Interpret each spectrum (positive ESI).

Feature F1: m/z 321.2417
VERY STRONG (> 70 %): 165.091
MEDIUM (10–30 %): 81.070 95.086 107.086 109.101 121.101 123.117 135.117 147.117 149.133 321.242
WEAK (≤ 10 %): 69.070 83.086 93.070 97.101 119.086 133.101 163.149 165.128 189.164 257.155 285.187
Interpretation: Likely formula C20H32O3 ([M+H]+, ion C20H33O3+). Confidence 0.84. Retention time: 244 s.
Chance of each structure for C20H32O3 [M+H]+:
- CC1(O)CC23CCC4C(C)(C(=O)O)CCCC4(C)C2CCC1C3 (7%)
- COC(=O)CC(=O)CCC1=C(C)CCC2C(C)(C)CCCC12C (4%)
- Grindelic acid, CC1=CCC2C(C)(C)CCCC2(C)C12CCC(C)(CC(=O)O)O2 (4%)
- other (85%)
Assigned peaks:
- 69.070 C5H9+
- 81.070 C6H9+
- 83.086 C6H11+
- 93.070 C7H9+
- 95.086 C7H11+
- 97.101 C7H13+
- 107.086 C8H11+
- 109.101 C8H13+
- 119.086 C9H11+
- 121.101 C9H13+
- 123.117 C9H15+
- 133.101 C10H13+
- 135.117 C10H15+
- 147.117 C11H15+
- 149.133 C11H17+
- 163.149 C12H19+
- 165.091 C10H13O2+
- 165.128 C11H17O+
- 189.164 C14H21+
- 321.242 C20H33O3+ (precursor)

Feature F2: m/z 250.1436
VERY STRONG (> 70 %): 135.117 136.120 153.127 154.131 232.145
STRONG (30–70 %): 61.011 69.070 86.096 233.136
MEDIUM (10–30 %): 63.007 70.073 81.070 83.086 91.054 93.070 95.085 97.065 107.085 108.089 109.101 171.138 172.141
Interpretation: Tentative composition C14H20NO3+. Retention time: 245 s.

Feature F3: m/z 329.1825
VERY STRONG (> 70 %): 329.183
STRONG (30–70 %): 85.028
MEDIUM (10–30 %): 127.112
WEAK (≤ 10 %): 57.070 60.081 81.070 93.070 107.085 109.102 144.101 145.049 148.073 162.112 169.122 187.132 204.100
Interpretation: Small ions: 169.122 C10H17O2+, 162.112 C7H16NO3+, 127.112 C8H15O+, 109.102 C8H13+, 107.085 C8H11+, 93.070 C7H9+, 85.028 C4H5O2+, 81.070 C6H9+, 60.081 C3H10N+, 57.070 C4H9+. Formula: undetermined. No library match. Retention time: 246 s.

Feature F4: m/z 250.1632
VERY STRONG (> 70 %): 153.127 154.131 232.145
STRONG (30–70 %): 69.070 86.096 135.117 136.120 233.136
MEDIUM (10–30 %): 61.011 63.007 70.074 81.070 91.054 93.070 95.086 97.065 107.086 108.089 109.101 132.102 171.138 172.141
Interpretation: Precursor loses NH3 to 233.136. Small ions: 171.138 C10H19O2+, 135.117 C10H15+, 132.102 C6H14NO2+, 109.101 C8H13+, 107.086 C8H11+, 95.086 C7H11+, 93.070 C7H9+, 91.054 C7H7+, 86.096 C5H12N+, 81.070 C6H9+, 69.070 C5H9+. Formula: undetermined. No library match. Retention time: 247 s.

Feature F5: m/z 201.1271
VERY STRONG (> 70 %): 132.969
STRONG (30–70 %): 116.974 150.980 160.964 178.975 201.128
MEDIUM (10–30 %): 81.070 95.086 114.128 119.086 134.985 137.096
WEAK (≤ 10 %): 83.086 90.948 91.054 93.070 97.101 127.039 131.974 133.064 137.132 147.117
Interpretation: Composition C14H17O+; not identified further. This ion alone may not settle the call. Some main peaks are unassigned, so the spectrum may be mixed. Retention time: 251 s.

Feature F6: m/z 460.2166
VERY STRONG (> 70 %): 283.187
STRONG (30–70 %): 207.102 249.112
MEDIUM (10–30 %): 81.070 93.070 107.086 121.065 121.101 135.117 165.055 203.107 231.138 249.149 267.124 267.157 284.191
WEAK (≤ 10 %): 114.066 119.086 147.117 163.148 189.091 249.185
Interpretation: Likely formula C21H30O10 ([M+NH4]+, ion C21H34NO10+). This scan alone may not settle the call. Confidence 0.89. Retention time: 252 s.
Assigned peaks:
- 81.070 C6H9+
- 93.070 C7H9+
- 107.086 C8H11+
- 119.086 C9H11+
- 121.065 C8H9O+
- 121.101 C9H13+
- 135.117 C10H15+
- 147.117 C11H15+
- 163.148 C12H19+
- 165.055 C9H9O3+
- 189.091 C12H13O2+
- 203.107 C13H15O2+
- 207.102 C12H15O3+
- 231.138 C15H19O2+
- 249.112 C14H17O4+
- 249.149 C15H21O3+
- 249.185 C16H25O2+

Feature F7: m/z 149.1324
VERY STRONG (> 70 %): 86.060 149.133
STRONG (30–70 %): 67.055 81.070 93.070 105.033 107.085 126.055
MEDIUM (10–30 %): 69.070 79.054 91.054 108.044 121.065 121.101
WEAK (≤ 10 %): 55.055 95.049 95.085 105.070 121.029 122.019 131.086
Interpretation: Composition C11H17+; not identified further. May be an in-source fragment. Confidence 1.00. Retention time: 252 s.
Assigned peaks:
- 55.055 C4H7+
- 67.055 C5H7+
- 69.070 C5H9+
- 79.054 C6H7+
- 81.070 C6H9+
- 91.054 C7H7+
- 93.070 C7H9+
- 95.085 C7H11+
- 105.070 C8H9+
- 107.085 C8H11+
- 121.101 C9H13+
- 149.133 C11H17+ (precursor)

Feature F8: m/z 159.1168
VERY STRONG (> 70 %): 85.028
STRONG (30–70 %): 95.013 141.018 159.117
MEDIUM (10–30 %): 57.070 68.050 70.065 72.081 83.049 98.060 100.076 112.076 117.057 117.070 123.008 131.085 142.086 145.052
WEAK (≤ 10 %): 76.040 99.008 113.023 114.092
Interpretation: Precursor loses C2H4 to 131.085, C3H6 to 117.070. Small ions: 131.085 C10H11+, 117.070 C9H9+, 57.070 C4H9+. Formula: undetermined. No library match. Retention time: 253 s.

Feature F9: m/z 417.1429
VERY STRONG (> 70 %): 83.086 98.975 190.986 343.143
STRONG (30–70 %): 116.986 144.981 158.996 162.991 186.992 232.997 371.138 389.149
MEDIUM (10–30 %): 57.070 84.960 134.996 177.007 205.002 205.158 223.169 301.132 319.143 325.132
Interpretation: Reads as metal adduct ion. Confidence 0.57. Retention time: 253 s.

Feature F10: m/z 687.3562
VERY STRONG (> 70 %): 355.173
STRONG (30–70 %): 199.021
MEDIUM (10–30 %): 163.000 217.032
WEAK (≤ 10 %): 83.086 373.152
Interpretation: Tentative composition C32H56NaO14+. Class: Organooxygen compounds. Confidence 0.86. Retention time: 254 s.
Assigned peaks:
- 83.086 C6H11+
- 163.000 C6H4NaO4+
- 199.021 C6H8NaO6+
- 217.032 C6H10NaO7+

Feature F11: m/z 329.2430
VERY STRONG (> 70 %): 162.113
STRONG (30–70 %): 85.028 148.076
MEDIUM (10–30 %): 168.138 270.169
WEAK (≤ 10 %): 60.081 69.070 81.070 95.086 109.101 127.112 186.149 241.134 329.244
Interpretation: Tentative composition C17H33N2O4+. Confidence 0.68. Retention time: 255 s.
Chance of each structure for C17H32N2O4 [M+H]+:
- C[N+](C)(C)CC(CC(=O)[O-])OC(=O)CC1(CCN)CCCCC1 (in silico) (9%)
- CCCCCCCC(=N)CC(=O)OC(CC(=O)[O-])C[N+](C)(C)C (in silico) (5%)
- other (86%)
Assigned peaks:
- 60.081 C3H10N+
- 69.070 C5H9+
- 81.070 C6H9+
- 85.028 C4H5O2+
- 95.086 C7H11+
- 109.101 C8H13+
- 127.112 C8H15O+
- 148.076 C9H10NO+
- 162.113 C7H16NO3+
- 168.138 C10H18NO+
- 186.149 C10H20NO2+
- 270.169 C14H24NO4+
- 329.244 C17H33N2O4+ (precursor)

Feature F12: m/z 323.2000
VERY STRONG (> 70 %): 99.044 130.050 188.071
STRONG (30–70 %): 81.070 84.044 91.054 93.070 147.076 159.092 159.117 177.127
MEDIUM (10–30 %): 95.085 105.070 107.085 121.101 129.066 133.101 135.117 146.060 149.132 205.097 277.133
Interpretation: Small ions: 159.117 C12H15+, 159.092 C10H11N2+, 149.132 C11H17+, 147.076 C5H11N2O3+, 135.117 C10H15+, 133.101 C10H13+, 121.101 C9H13+, 107.085 C8H11+, 105.070 C8H9+, 99.044 C5H7O2+, 95.085 C7H11+, 93.070 C7H9+, 91.054 C7H7+, 84.044 C4H6NO+, 81.070 C6H9+. Formula: undetermined. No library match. Retention time: 256 s.

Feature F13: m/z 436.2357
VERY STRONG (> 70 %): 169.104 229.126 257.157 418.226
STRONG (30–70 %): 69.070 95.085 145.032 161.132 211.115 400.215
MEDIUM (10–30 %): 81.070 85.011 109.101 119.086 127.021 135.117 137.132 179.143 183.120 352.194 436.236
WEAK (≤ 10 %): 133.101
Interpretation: Precursor loses H2O to 418.226, 2 H2O to 400.215. Tentative formulas, best first: C20H38NO7S+ (100% of fragment height). Top candidate: [M+H]+ of C20H37NO7S. If C20H38NO7S+: assigned ions: 418.226 C20H36NO6S+, 400.215 C20H34NO5S+, 352.194 C19H30NO3S+, 257.157 C14H25O2S+, 229.126 C12H21O2S+, 211.115 C12H19OS+, 183.120 C11H19S+, 179.143 C12H19O+, 169.104 C10H17S+, 161.132 C12H17+, 145.032 C6H9O2S+, 137.132 C10H17+, 135.117 C10H15+, 133.101 C10H13+, 127.021 C6H7OS+, 119.086 C9H11+, 109.101 C8H13+, 95.085 C7H11+, 85.011 C4H5S+, 81.070 C6H9+, 69.070 C5H9+. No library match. Retention time: 257 s.

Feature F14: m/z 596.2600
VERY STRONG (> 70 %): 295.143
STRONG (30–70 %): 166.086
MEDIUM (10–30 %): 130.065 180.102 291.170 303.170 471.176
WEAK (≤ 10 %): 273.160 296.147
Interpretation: Small ions: 130.065 C9H8N+. Tentative formulas, best first: C31H38N3O9+ (93% of fragment height). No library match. Retention time: 258 s.

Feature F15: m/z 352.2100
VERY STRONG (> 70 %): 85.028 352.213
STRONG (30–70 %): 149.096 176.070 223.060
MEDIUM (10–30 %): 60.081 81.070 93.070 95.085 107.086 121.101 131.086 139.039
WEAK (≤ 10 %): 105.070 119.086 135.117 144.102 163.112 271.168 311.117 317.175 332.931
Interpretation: Tentative composition C19H30NO5+. This scan alone may not settle the call. Confidence 0.66. Retention time: 259 s.
Assigned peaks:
- 60.081 C3H10N+
- 81.070 C6H9+
- 85.028 C4H5O2+
- 93.070 C7H9+
- 95.085 C7H11+
- 105.070 C8H9+
- 107.086 C8H11+
- 119.086 C9H11+
- 121.101 C9H13+
- 131.086 C10H11+
- 135.117 C10H15+
- 139.039 C7H7O3+
- 144.102 C7H14NO2+
- 149.096 C10H13O+
- 163.112 C11H15O+
- 176.070 C10H10NO2+
- 223.060 C11H11O5+
- 271.168 C18H23O2+
- 317.175 C19H25O4+
- 352.213 C19H30NO5+ (precursor)

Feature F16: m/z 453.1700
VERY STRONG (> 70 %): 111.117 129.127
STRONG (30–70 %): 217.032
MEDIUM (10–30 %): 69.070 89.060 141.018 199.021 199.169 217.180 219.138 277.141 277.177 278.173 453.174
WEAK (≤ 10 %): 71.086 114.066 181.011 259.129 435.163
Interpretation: Likely formula C20H30O10 ([M+Na]+, ion C20H30NaO10+). Confidence 0.82. Retention time: 260 s.
Assigned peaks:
- 69.070 C5H9+
- 71.086 C5H11+
- 89.060 C4H9O2+
- 111.117 C8H15+
- 129.127 C8H17O+
- 141.018 C6H5O4+
- 181.011 C6H6NaO5+
- 199.021 C6H8NaO6+
- 199.169 C12H23O2+
- 217.032 C6H10NaO7+
- 217.180 C12H25O3+
- 219.138 C14H19O2+
- 259.129 C14H20NaO3+
- 277.141 C14H22NaO4+
- 277.177 C15H26NaO3+
- 435.163 C20H28NaO9+
- 453.174 C20H30NaO10+ (precursor)

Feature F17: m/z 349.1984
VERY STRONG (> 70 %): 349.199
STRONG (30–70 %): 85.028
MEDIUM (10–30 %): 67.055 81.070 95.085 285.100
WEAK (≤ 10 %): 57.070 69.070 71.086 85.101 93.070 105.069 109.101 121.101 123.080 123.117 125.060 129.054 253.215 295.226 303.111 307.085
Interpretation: Tentative composition C18H30NaO5+. This ion alone may not settle the call. Confidence 0.59. Retention time: 260 s.
Assigned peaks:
- 57.070 C4H9+
- 67.055 C5H7+
- 69.070 C5H9+
- 71.086 C5H11+
- 81.070 C6H9+
- 85.028 C4H5O2+
- 85.101 C6H13+
- 93.070 C7H9+
- 95.085 C7H11+
- 105.069 C8H9+
- 109.101 C8H13+
- 121.101 C9H13+
- 123.080 C8H11O+
- 123.117 C9H15+
- 125.060 C7H9O2+
- 129.054 C6H9O3+
- 349.199 C18H30NaO5+ (precursor)

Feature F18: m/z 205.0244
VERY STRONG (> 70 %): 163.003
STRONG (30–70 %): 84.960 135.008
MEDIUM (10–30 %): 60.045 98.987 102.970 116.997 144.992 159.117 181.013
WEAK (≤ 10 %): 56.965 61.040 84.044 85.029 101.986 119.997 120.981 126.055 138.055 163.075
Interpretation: Likely calcium adduct ion: CaC3H9N4O4+. Confidence 0.82. Retention time: 261 s.

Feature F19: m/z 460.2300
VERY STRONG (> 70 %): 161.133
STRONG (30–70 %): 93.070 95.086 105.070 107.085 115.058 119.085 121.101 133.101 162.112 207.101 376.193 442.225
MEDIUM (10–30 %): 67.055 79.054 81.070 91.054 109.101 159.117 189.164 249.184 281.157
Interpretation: Small ions: 162.112 C7H16NO3+, 161.133 C12H17+, 159.117 C12H15+, 133.101 C10H13+, 121.101 C9H13+, 119.085 C9H11+, 109.101 C8H13+, 107.085 C8H11+, 105.070 C8H9+, 95.086 C7H11+, 93.070 C7H9+, 91.054 C7H7+, 81.070 C6H9+, 79.054 C6H7+, 67.055 C5H7+. Formula: undetermined. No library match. Retention time: 264 s.

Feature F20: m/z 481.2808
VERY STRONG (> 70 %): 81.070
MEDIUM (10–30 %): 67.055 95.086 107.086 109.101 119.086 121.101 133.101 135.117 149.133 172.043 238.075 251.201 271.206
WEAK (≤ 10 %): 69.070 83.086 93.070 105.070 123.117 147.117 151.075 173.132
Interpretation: Small ions: 173.132 C13H17+, 149.133 C11H17+, 147.117 C11H15+, 135.117 C10H15+, 133.101 C10H13+, 123.117 C9H15+, 121.101 C9H13+, 119.086 C9H11+, 109.101 C8H13+, 107.086 C8H11+, 105.070 C8H9+, 95.086 C7H11+, 93.070 C7H9+, 83.086 C6H11+, 81.070 C6H9+, 69.070 C5H9+, 67.055 C5H7+. Tentative formulas, best first: C27H37N4O4+ (95% of fragment height). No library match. Retention time: 264 s.

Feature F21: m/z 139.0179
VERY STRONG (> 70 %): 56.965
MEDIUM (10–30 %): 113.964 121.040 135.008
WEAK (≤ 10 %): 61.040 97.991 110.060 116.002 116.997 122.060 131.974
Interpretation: Likely calcium adduct ion: CaC4H7N2O+. This scan alone may not settle the call. Confidence 0.90. Retention time: 266 s.

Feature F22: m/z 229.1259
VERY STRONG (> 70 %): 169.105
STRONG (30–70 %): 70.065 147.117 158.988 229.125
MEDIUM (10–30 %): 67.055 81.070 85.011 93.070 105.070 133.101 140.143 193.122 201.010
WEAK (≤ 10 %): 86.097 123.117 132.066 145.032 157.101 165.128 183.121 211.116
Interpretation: Precursor loses C2H4O2 to 169.105. Small ions: 165.128 C11H17O+, 132.066 C5H10NO3+, 123.117 C9H15+, 93.070 C7H9+, 81.070 C6H9+, 70.065 C4H8N+, 67.055 C5H7+. Formula: undetermined. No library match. Retention time: 268 s.

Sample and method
Species: Homo sapiens
Acquired on: Q Exactive
Preparation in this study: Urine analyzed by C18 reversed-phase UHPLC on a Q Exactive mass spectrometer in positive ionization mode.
Run details: material: urine; method: C18 RP-UHPLC positive mode, Q Exactive; clinical group: type 1 diabetes
Study: SEED Grants - - Urine
